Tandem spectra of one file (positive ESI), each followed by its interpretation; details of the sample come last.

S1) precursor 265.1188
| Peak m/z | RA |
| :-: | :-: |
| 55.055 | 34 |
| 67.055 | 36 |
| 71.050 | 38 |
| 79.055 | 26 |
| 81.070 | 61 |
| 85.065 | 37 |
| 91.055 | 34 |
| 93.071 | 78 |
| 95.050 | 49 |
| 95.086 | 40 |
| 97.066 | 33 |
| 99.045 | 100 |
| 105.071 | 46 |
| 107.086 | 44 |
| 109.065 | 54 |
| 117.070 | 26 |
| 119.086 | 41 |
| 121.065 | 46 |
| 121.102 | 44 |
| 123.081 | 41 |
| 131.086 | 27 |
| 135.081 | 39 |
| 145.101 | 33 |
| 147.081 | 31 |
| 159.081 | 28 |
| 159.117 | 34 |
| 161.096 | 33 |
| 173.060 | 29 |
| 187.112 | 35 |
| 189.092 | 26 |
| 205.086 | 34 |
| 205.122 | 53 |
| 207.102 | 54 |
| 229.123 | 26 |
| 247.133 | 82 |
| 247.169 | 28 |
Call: Likely Phenylacetylglutamine, NC(=O)CCC(NC(=O)Cc1ccccc1)C(=O)O (C13H16N2O4, [M+H]+). Likely class: Carboxylic acids and derivatives. This scan alone may not settle the call. tR 2.5 min.
Peak formulas, by exact mass: 55.055 C4H7+; 67.055 C5H7+ loss of C8H10N2O4; 71.050 C4H7O+ loss of C9H10N2O3; 79.055 C6H7+ loss of C7H10N2O4; 81.070 C6H9+ loss of C7H8N2O4; 85.065 C5H9O+ loss of C8H8N2O3; 91.055 C7H7+ benzyl/tropylium; 93.071 C7H9+ loss of C6H8N2O4; 95.050 C6H7O+ loss of C7H10N2O3; 95.086 C7H11+ loss of C6H6N2O4; 97.066 C6H9O+ loss of C7H8N2O3; 99.045 C5H7O2+ loss of C8H10N2O2; 105.071 C8H9+ loss of C5H8N2O4; 107.086 C8H11+ loss of C5H6N2O4; 109.065 C7H9O+ loss of C6H8N2O3; 117.070 C9H9+ loss of C4H8N2O4; 119.086 C9H11+ loss of C4H6N2O4; 121.065 C8H9O+ loss of C5H8N2O3; 131.086 C10H11+ loss of C3H6N2O4; 135.081 C9H11O+ loss of C4H6N2O3; 145.101 C11H13+ loss of C2H4N2O4; 147.081 C10H11O+ loss of C3H6N2O3; 159.081 C11H11O+ loss of C2H6N2O3; 159.117 C12H15+ loss of CH2N2O4; 161.096 C11H13O+ loss of C2H4N2O3; 173.060 C11H9O2+ loss of C2H8N2O2; 189.092 C12H13O2+ loss of CH4N2O2; 205.086 C12H13O3+ loss of CH4N2O; 207.102 C12H15O3+ loss of CH2N2O
Ranked candidates for C13H16N2O4 [M+H]+: Phenylacetylglutamine, NC(=O)CCC(NC(=O)Cc1ccccc1)C(=O)O: 73%; NC(=O)CCC(NC(=O)C=CC1C=CC=C1)C(=O)O (in silico): 3%; not listed: 24%

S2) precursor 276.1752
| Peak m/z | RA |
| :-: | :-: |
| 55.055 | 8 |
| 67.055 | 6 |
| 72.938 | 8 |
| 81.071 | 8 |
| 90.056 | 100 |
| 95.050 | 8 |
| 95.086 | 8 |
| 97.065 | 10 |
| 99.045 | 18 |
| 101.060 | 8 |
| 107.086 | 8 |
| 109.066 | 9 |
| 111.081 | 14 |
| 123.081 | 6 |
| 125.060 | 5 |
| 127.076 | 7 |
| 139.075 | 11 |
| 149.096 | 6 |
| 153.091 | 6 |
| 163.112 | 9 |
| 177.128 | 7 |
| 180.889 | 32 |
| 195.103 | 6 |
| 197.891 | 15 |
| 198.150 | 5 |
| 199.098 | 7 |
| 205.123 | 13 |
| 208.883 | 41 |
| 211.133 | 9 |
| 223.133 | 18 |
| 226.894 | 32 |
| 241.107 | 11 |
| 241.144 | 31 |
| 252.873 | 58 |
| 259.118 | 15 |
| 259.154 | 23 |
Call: By mass alone: 101.060 C5H9O2+, 99.045 C5H7O2+, 97.065 C6H9O+, 95.086 C7H11+, 90.056 C3H8NO2+, 81.071 C6H9+, 67.055 C5H7+, 55.055 C4H7+. tR 2.5 min.

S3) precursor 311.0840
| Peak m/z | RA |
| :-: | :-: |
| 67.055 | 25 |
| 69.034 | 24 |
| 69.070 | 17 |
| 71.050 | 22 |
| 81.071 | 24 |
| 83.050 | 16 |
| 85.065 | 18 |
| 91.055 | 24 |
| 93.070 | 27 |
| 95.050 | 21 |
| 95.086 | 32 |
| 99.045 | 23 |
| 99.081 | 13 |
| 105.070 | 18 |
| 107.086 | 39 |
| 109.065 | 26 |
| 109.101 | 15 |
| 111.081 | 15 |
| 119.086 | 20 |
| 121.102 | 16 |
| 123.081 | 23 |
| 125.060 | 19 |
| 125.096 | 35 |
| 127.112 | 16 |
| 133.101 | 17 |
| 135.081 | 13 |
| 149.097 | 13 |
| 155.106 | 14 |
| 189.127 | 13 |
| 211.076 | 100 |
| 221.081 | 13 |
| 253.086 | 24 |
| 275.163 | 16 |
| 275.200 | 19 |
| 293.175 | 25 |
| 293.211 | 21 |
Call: Ion formula probably C12H15N4O4S+. This scan alone may not settle the call. tR 2.5 min.
Peak formulas, by exact mass: 67.055 C5H7+; 69.034 C4H5O+; 69.070 C5H9+; 71.050 C4H7O+; 81.071 C6H9+; 83.050 C5H7O+; 85.065 C5H9O+; 91.055 C7H7+; 93.070 C7H9+; 95.050 C6H7O+; 95.086 C7H11+; 99.045 C5H7O2+; 99.081 C6H11O+; 105.070 C8H9+; 107.086 C8H11+; 109.065 C7H9O+; 109.101 C8H13+; 111.081 C7H11O+; 119.086 C9H11+ loss of C3H4N4O4S; 125.060 C7H9O2+ loss of C5H6N4O2S; 125.096 C8H13O+ loss of C4H2N4O3S; 133.101 C10H13+ loss of C2H2N4O4S; 135.081 C9H11O+ loss of C3H4N4O3S; 149.097 C10H13O+ loss of C2H2N4O3S; 155.106 C9H15O2+ loss of C3N4O2S; 189.127 C11H15N3+•

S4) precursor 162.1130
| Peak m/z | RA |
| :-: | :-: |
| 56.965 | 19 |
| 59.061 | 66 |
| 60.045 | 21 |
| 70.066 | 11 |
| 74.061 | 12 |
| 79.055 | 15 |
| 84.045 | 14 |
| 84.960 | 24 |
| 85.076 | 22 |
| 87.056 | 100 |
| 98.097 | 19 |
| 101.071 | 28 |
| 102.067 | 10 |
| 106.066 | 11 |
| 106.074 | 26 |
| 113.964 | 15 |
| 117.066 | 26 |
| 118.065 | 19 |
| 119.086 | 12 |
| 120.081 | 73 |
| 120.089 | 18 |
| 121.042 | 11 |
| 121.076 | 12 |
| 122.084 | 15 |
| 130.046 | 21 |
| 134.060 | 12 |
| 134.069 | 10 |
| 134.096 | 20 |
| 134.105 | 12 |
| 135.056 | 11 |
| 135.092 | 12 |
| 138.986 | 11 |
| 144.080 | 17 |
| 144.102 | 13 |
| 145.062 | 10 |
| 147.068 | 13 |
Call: Ion formula probably C7H16NO3+. tR 2.5 min.

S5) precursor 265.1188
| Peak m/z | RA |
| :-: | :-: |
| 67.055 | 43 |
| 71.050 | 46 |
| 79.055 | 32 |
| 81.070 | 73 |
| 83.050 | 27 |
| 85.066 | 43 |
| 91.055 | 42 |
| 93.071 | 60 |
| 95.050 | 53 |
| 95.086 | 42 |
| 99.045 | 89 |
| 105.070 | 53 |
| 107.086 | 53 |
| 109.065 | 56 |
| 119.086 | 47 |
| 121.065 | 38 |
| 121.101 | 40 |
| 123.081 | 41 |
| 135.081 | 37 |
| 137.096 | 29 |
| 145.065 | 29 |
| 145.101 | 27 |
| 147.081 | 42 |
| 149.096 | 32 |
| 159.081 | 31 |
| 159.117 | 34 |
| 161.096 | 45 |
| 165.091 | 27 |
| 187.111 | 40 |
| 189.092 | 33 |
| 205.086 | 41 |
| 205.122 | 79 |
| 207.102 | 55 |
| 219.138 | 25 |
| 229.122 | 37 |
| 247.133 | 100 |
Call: Ion formula C13H17N2O4+; adduct and structure open. Likely class: Carboxylic acids and derivatives. This scan alone may not settle the call. tR 2.5 min.
Peak formulas, by exact mass: 67.055 C5H7+ loss of C8H10N2O4; 71.050 C4H7O+ loss of C9H10N2O3; 79.055 C6H7+ loss of C7H10N2O4; 81.070 C6H9+ loss of C7H8N2O4; 83.050 C5H7O+ loss of C8H10N2O3; 85.066 C5H9O+ loss of C8H8N2O3; 91.055 C7H7+ loss of C6H10N2O4; 93.071 C7H9+ loss of C6H8N2O4; 95.050 C6H7O+ loss of C7H10N2O3; 95.086 C7H11+ loss of C6H6N2O4; 99.045 C5H7O2+ loss of C8H10N2O2; 105.070 C8H9+ loss of C5H8N2O4; 107.086 C8H11+ loss of C5H6N2O4; 109.065 C7H9O+ loss of C6H8N2O3; 119.086 C9H11+ loss of C4H6N2O4; 121.065 C8H9O+ loss of C5H8N2O3; 135.081 C9H11O+ loss of C4H6N2O3; 137.096 C9H13O+ loss of C4H4N2O3; 145.065 C10H9O+ loss of C3H8N2O3; 145.101 C11H13+ loss of C2H4N2O4; 147.081 C10H11O+ loss of C3H6N2O3; 149.096 C10H13O+ loss of C3H4N2O3; 159.081 C11H11O+ loss of C2H6N2O3; 159.117 C12H15+ loss of CH2N2O4; 161.096 C11H13O+ loss of C2H4N2O3; 165.091 C10H13O2+ loss of C3H4N2O2; 189.092 C12H13O2+ loss of CH4N2O2; 205.086 C12H13O3+ loss of CH4N2O; 207.102 C12H15O3+ loss of CH2N2O

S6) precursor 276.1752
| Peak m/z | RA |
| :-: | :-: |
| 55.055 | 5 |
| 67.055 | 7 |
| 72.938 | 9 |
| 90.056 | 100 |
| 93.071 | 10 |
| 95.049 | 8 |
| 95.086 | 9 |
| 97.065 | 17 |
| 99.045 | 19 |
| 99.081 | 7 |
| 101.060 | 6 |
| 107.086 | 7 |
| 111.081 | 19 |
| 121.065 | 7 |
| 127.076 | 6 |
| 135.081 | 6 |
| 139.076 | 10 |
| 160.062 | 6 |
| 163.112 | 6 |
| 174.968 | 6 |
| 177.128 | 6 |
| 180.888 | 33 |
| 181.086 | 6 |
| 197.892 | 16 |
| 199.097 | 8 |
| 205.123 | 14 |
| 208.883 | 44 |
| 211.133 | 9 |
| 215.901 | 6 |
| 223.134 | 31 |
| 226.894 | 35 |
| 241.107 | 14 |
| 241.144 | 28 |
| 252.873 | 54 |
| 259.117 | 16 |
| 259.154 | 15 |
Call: By mass alone: 99.081 C6H11O+, 99.045 C5H7O2+, 95.086 C7H11+, 93.071 C7H9+, 90.056 C3H8NO2+, 67.055 C5H7+, 55.055 C4H7+. tR 2.5 min.

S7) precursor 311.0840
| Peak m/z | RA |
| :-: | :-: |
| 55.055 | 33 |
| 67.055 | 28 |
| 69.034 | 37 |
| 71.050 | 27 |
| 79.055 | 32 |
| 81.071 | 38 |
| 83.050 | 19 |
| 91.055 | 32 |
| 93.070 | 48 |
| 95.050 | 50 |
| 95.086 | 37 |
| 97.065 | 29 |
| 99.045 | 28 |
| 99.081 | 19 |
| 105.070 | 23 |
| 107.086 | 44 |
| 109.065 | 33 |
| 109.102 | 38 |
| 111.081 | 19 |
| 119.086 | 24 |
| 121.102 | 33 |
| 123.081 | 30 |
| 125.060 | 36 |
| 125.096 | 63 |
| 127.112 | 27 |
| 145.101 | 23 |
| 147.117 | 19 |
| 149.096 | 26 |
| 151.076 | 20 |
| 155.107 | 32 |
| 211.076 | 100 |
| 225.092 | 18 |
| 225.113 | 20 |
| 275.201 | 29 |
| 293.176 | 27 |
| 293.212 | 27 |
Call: Ion formula probably C12H15N4O4S+. This scan alone may not settle the call. tR 2.5 min.
Peak formulas, by exact mass: 55.055 C4H7+; 67.055 C5H7+; 69.034 C4H5O+; 71.050 C4H7O+; 79.055 C6H7+; 81.071 C6H9+; 83.050 C5H7O+; 91.055 C7H7+; 93.070 C7H9+; 95.050 C6H7O+; 95.086 C7H11+; 97.065 C6H9O+; 99.045 C5H7O2+; 99.081 C6H11O+; 105.070 C8H9+; 107.086 C8H11+; 109.065 C7H9O+; 109.102 C8H13+; 111.081 C7H11O+; 119.086 C9H11+ loss of C3H4N4O4S; 125.060 C7H9O2+ loss of C5H6N4O2S; 125.096 C8H13O+ loss of C4H2N4O3S; 149.096 C10H13O+ loss of C2H2N4O3S; 151.076 C9H11O2+ loss of C3H4N4O2S; 155.107 C9H15O2+ loss of C3N4O2S; 225.092 C10H15N3OS+•; 225.113 C10H15N3O3+•

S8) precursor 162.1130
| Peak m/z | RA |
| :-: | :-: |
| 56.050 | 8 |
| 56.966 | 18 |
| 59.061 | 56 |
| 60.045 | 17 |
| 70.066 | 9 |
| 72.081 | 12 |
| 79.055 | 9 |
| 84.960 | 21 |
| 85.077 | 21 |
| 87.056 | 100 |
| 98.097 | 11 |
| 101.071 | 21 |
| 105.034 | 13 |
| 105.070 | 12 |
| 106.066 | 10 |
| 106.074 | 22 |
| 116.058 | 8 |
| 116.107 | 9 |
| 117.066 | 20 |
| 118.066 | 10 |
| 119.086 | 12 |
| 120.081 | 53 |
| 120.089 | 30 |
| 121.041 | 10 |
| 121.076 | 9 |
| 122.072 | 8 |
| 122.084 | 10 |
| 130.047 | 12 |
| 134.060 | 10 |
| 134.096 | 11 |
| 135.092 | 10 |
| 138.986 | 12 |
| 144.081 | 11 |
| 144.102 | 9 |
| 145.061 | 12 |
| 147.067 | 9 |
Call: Ion formula probably C7H16NO3+. Much of the strong signal is not assigned to this ion. tR 2.5 min.

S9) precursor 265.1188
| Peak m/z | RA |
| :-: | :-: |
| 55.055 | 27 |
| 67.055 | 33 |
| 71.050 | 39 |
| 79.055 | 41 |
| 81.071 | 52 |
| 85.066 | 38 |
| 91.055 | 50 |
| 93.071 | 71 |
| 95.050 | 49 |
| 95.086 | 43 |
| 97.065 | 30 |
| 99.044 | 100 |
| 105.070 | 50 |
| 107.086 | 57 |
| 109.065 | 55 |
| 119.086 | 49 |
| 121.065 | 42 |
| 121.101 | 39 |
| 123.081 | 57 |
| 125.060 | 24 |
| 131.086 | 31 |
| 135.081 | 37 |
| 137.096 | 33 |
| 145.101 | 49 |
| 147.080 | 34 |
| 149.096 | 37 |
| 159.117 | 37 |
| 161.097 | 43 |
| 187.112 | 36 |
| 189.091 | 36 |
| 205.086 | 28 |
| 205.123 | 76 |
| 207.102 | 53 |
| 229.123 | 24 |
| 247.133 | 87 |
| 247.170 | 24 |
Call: Likely Phenylacetylglutamine, NC(=O)CCC(NC(=O)Cc1ccccc1)C(=O)O (C13H16N2O4, [M+H]+). Likely class: Carboxylic acids and derivatives. This scan alone may not settle the call. tR 2.5 min.
Peak formulas, by exact mass: 55.055 C4H7+; 67.055 C5H7+ loss of C8H10N2O4; 71.050 C4H7O+ loss of C9H10N2O3; 79.055 C6H7+ loss of C7H10N2O4; 81.071 C6H9+ loss of C7H8N2O4; 85.066 C5H9O+ loss of C8H8N2O3; 91.055 C7H7+ benzyl/tropylium; 93.071 C7H9+ loss of C6H8N2O4; 95.050 C6H7O+ loss of C7H10N2O3; 95.086 C7H11+ loss of C6H6N2O4; 97.065 C6H9O+ loss of C7H8N2O3; 99.044 C5H7O2+ loss of C8H10N2O2; 105.070 C8H9+ loss of C5H8N2O4; 107.086 C8H11+ loss of C5H6N2O4; 109.065 C7H9O+ loss of C6H8N2O3; 119.086 C9H11+ loss of C4H6N2O4; 121.065 C8H9O+ loss of C5H8N2O3; 125.060 C7H9O2+ loss of C6H8N2O2; 131.086 C10H11+ loss of C3H6N2O4; 135.081 C9H11O+ loss of C4H6N2O3; 137.096 C9H13O+ loss of C4H4N2O3; 145.101 C11H13+ loss of C2H4N2O4; 147.080 C10H11O+ loss of C3H6N2O3; 149.096 C10H13O+ loss of C3H4N2O3; 159.117 C12H15+ loss of CH2N2O4; 161.097 C11H13O+ loss of C2H4N2O3; 189.091 C12H13O2+ loss of CH4N2O2; 205.086 C12H13O3+ loss of CH4N2O; 207.102 C12H15O3+ loss of CH2N2O
Ranked candidates for C13H16N2O4 [M+H]+: Phenylacetylglutamine, NC(=O)CCC(NC(=O)Cc1ccccc1)C(=O)O: 73%; not listed: 27%

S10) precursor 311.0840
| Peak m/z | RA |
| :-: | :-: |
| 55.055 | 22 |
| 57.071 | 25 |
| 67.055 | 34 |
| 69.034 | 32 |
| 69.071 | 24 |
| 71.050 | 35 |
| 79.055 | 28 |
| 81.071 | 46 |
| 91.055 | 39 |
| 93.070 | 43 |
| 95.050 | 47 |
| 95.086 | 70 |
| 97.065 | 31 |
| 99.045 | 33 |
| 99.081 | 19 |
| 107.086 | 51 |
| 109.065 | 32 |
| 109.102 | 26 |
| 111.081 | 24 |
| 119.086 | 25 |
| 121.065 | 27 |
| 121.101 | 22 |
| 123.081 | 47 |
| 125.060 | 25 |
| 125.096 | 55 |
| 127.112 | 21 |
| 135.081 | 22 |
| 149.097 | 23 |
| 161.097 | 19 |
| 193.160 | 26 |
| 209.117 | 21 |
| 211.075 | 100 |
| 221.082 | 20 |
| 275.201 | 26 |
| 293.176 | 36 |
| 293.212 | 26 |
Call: Ion formula probably C12H15N4O4S+. This scan alone may not settle the call. tR 2.5 min.
Peak formulas, by exact mass: 55.055 C4H7+; 57.071 C4H9+; 67.055 C5H7+; 69.034 C4H5O+; 69.071 C5H9+; 71.050 C4H7O+; 79.055 C6H7+; 81.071 C6H9+; 91.055 C7H7+; 93.070 C7H9+; 95.050 C6H7O+; 95.086 C7H11+; 97.065 C6H9O+; 99.045 C5H7O2+; 99.081 C6H11O+; 107.086 C8H11+; 109.065 C7H9O+; 109.102 C8H13+; 111.081 C7H11O+; 119.086 C9H11+ loss of C3H4N4O4S; 121.065 C8H9O+ loss of C4H6N4O3S; 125.060 C7H9O2+ loss of C5H6N4O2S; 125.096 C8H13O+ loss of C4H2N4O3S; 135.081 C9H11O+ loss of C3H4N4O3S; 149.097 C10H13O+ loss of C2H2N4O3S; 209.117 C10H15N3O2+•

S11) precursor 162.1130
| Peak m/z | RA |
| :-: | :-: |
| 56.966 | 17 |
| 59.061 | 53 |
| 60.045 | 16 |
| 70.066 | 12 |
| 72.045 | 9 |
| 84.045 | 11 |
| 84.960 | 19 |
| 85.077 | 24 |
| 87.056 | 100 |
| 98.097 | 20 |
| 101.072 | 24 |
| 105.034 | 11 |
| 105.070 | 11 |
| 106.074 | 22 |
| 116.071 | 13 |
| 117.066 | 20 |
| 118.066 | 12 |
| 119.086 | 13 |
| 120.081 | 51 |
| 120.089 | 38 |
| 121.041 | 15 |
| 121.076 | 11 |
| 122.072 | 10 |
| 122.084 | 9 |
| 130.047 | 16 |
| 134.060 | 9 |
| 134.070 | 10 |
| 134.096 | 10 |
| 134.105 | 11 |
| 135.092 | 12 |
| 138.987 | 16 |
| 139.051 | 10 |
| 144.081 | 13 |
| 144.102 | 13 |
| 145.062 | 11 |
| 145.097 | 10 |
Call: Ion formula probably C7H16NO3+. Much of the strong signal is not assigned to this ion. tR 2.5 min.

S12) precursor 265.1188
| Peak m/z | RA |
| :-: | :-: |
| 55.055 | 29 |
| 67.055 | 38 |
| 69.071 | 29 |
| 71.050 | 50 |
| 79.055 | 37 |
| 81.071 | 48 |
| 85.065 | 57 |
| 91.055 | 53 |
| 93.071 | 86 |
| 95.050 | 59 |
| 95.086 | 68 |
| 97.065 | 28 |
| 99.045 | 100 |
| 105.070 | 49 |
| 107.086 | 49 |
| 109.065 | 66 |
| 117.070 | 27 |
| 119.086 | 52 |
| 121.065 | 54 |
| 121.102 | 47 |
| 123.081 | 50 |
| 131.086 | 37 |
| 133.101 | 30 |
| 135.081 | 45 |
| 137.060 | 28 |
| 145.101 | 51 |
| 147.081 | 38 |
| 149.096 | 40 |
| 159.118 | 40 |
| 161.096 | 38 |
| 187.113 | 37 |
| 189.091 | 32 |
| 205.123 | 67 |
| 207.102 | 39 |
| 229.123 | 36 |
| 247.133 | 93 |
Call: Likely Phenylacetylglutamine, NC(=O)CCC(NC(=O)Cc1ccccc1)C(=O)O (C13H16N2O4, [M+H]+). This scan alone may not settle the call. tR 2.5 min.
Peak formulas, by exact mass: 55.055 C4H7+; 67.055 C5H7+ loss of C8H10N2O4; 69.071 C5H9+ loss of C8H8N2O4; 71.050 C4H7O+ loss of C9H10N2O3; 79.055 C6H7+ loss of C7H10N2O4; 81.071 C6H9+ loss of C7H8N2O4; 85.065 C5H9O+ loss of C8H8N2O3; 91.055 C7H7+ benzyl/tropylium; 93.071 C7H9+ loss of C6H8N2O4; 95.050 C6H7O+ loss of C7H10N2O3; 95.086 C7H11+ loss of C6H6N2O4; 97.065 C6H9O+ loss of C7H8N2O3; 99.045 C5H7O2+ loss of C8H10N2O2; 105.070 C8H9+ loss of C5H8N2O4; 107.086 C8H11+ loss of C5H6N2O4; 109.065 C7H9O+ loss of C6H8N2O3; 117.070 C9H9+ loss of C4H8N2O4; 119.086 C9H11+ loss of C4H6N2O4; 121.065 C8H9O+ loss of C5H8N2O3; 131.086 C10H11+ loss of C3H6N2O4; 133.101 C10H13+ loss of C3H4N2O4; 135.081 C9H11O+ loss of C4H6N2O3; 137.060 C8H9O2+ loss of C5H8N2O2; 145.101 C11H13+ loss of C2H4N2O4; 147.081 C10H11O+ loss of C3H6N2O3; 149.096 C10H13O+ loss of C3H4N2O3; 159.118 C12H15+ loss of CH2N2O4; 161.096 C11H13O+ loss of C2H4N2O3; 189.091 C12H13O2+ loss of CH4N2O2; 207.102 C12H15O3+ loss of CH2N2O
Ranked candidates for C13H16N2O4 [M+H]+: Phenylacetylglutamine, NC(=O)CCC(NC(=O)Cc1ccccc1)C(=O)O: 72%; NC(=O)CCC(NC(=O)C=CC1C=CC=C1)C(=O)O (in silico): 3%; not listed: 25%

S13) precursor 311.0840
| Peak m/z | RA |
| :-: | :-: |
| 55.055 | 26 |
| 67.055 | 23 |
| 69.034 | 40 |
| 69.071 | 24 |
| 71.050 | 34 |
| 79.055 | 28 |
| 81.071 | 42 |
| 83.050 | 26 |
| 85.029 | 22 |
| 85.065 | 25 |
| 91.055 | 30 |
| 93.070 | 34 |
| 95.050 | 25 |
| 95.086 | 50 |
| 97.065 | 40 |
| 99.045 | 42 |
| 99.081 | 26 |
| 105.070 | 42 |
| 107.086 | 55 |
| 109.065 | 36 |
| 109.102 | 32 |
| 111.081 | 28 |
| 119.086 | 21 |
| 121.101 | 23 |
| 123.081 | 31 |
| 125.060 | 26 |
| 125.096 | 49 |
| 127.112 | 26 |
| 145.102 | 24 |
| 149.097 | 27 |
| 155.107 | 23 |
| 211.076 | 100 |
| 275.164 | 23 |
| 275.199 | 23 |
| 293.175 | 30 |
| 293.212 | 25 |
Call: Ion formula probably C12H15N4O4S+. This scan alone may not settle the call. tR 2.5 min.
Peak formulas, by exact mass: 55.055 C4H7+; 67.055 C5H7+; 69.034 C4H5O+; 69.071 C5H9+; 71.050 C4H7O+; 79.055 C6H7+; 81.071 C6H9+; 83.050 C5H7O+; 85.029 C4H5O2+; 85.065 C5H9O+; 91.055 C7H7+; 93.070 C7H9+; 95.050 C6H7O+; 95.086 C7H11+; 97.065 C6H9O+; 99.045 C5H7O2+; 99.081 C6H11O+; 105.070 C8H9+; 107.086 C8H11+; 109.065 C7H9O+; 109.102 C8H13+; 111.081 C7H11O+; 119.086 C9H11+ loss of C3H4N4O4S; 125.060 C7H9O2+ loss of C5H6N4O2S; 125.096 C8H13O+ loss of C4H2N4O3S; 149.097 C10H13O+ loss of C2H2N4O3S; 155.107 C9H15O2+ loss of C3N4O2S

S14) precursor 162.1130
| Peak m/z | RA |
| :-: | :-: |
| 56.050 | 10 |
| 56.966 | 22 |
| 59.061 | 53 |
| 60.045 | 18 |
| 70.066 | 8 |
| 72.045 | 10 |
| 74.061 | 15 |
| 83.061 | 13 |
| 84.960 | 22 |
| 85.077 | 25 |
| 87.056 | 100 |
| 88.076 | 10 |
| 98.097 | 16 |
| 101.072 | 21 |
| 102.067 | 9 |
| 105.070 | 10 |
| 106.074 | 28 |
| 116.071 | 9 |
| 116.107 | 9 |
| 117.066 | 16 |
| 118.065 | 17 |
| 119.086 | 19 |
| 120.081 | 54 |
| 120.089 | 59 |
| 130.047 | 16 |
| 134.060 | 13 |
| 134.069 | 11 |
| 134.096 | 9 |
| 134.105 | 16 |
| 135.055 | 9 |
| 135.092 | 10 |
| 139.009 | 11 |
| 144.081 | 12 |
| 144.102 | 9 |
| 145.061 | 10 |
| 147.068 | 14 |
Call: Ion formula probably C7H16NO3+. Much of the strong signal is not assigned to this ion. tR 2.5 min.

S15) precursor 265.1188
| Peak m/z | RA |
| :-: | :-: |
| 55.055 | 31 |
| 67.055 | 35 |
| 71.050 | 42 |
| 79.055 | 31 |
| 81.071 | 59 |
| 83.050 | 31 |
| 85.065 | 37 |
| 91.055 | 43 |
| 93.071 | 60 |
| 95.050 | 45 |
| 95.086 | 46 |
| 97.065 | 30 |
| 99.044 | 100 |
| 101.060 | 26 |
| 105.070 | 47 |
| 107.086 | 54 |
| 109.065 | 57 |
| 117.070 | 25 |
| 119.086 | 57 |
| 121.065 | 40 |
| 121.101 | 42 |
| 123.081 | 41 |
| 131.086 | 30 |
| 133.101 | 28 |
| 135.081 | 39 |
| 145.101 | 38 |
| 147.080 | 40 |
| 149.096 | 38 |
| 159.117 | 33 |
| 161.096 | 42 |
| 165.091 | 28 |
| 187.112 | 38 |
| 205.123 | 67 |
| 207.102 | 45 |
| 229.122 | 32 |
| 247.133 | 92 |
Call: Likely Phenylacetylglutamine, NC(=O)CCC(NC(=O)Cc1ccccc1)C(=O)O (C13H16N2O4, [M+H]+). This scan alone may not settle the call. tR 2.5 min.
Peak formulas, by exact mass: 55.055 C4H7+; 67.055 C5H7+ loss of C8H10N2O4; 71.050 C4H7O+ loss of C9H10N2O3; 79.055 C6H7+ loss of C7H10N2O4; 81.071 C6H9+ loss of C7H8N2O4; 83.050 C5H7O+ loss of C8H10N2O3; 85.065 C5H9O+ loss of C8H8N2O3; 91.055 C7H7+ benzyl/tropylium; 93.071 C7H9+ loss of C6H8N2O4; 95.050 C6H7O+ loss of C7H10N2O3; 95.086 C7H11+ loss of C6H6N2O4; 97.065 C6H9O+ loss of C7H8N2O3; 99.044 C5H7O2+ loss of C8H10N2O2; 101.060 C5H9O2+ loss of C8H8N2O2; 105.070 C8H9+ loss of C5H8N2O4; 107.086 C8H11+ loss of C5H6N2O4; 109.065 C7H9O+ loss of C6H8N2O3; 117.070 C9H9+ loss of C4H8N2O4; 119.086 C9H11+ loss of C4H6N2O4; 121.065 C8H9O+ loss of C5H8N2O3; 131.086 C10H11+ loss of C3H6N2O4; 133.101 C10H13+ loss of C3H4N2O4; 135.081 C9H11O+ loss of C4H6N2O3; 145.101 C11H13+ loss of C2H4N2O4; 147.080 C10H11O+ loss of C3H6N2O3; 149.096 C10H13O+ loss of C3H4N2O3; 159.117 C12H15+ loss of CH2N2O4; 161.096 C11H13O+ loss of C2H4N2O3; 165.091 C10H13O2+ loss of C3H4N2O2; 207.102 C12H15O3+ loss of CH2N2O
Ranked candidates for C13H16N2O4 [M+H]+: Phenylacetylglutamine, NC(=O)CCC(NC(=O)Cc1ccccc1)C(=O)O: 74%; not listed: 26%

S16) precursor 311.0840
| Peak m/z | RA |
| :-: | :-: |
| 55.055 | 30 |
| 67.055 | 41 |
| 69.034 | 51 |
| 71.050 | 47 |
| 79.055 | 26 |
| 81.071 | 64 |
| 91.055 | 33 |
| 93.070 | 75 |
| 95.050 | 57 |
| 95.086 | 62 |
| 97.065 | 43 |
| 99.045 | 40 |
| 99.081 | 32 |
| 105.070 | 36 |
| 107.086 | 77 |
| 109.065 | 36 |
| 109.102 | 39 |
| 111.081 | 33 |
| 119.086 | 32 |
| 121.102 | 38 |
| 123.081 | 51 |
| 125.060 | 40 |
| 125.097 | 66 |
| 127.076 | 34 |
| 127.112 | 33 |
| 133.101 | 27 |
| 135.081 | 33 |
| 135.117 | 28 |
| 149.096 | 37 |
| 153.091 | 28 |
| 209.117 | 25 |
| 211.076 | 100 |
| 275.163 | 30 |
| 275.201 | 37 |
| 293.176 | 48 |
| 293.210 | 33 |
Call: Ion formula probably C12H15N4O4S+. This scan alone may not settle the call. tR 2.5 min.
Peak formulas, by exact mass: 55.055 C4H7+; 67.055 C5H7+; 69.034 C4H5O+; 71.050 C4H7O+; 79.055 C6H7+; 81.071 C6H9+; 91.055 C7H7+; 93.070 C7H9+; 95.050 C6H7O+; 95.086 C7H11+; 97.065 C6H9O+; 99.045 C5H7O2+; 99.081 C6H11O+; 105.070 C8H9+; 107.086 C8H11+; 109.065 C7H9O+; 109.102 C8H13+; 111.081 C7H11O+; 119.086 C9H11+ loss of C3H4N4O4S; 125.060 C7H9O2+ loss of C5H6N4O2S; 125.097 C8H13O+ loss of C4H2N4O3S; 127.076 C7H11O2+ loss of C5H4N4O2S; 133.101 C10H13+ loss of C2H2N4O4S; 135.081 C9H11O+ loss of C3H4N4O3S; 135.117 C10H15+ loss of C2N4O4S; 149.096 C10H13O+ loss of C2H2N4O3S; 153.091 C9H13O2+ loss of C3H2N4O2S; 209.117 C10H15N3O2+•

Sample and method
Source given for the study: chemicals
Instrument: Q Exactive Plus
Sample metadata: material: carnitine; setting: Floor surface; time: 10080 min; dose: 1 uM
Dataset: Swabbing Project Massive Documents data
